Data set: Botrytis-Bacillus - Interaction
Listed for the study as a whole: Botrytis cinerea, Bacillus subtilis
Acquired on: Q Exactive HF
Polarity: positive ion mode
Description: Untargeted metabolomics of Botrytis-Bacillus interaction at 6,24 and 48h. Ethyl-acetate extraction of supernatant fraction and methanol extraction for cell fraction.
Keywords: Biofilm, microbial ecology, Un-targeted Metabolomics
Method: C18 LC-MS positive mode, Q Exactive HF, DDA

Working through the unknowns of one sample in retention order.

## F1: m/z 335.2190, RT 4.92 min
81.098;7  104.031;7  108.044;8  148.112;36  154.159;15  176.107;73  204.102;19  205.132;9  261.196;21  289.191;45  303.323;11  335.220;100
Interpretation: By mass alone: 148.112 C10H14N+, 108.044 C6H6NO+.

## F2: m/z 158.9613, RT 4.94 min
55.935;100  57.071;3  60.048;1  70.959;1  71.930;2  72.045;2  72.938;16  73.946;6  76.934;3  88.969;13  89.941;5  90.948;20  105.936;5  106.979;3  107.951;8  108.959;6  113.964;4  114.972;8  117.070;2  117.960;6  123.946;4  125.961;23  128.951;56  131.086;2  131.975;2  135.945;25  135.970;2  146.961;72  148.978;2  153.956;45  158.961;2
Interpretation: Likely inorganic or metal-containing ion. Confidence 0.80.

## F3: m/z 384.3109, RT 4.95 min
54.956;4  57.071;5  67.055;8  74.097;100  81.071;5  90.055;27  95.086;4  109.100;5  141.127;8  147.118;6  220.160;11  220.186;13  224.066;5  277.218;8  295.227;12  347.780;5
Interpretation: Tentative composition C22H42NO4+. Confidence 0.88.
Fragment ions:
- 57.071 = C4H9+
- 67.055 = C5H7+
- 74.097 = C4H12N+
- 81.071 = C6H9+
- 90.055 = C3H8NO2+
- 109.100 = C8H13+
- 141.127 = C9H17O+
- 147.118 = C11H15+
- 295.227 = C18H31O3+ (C4H11NO lost)
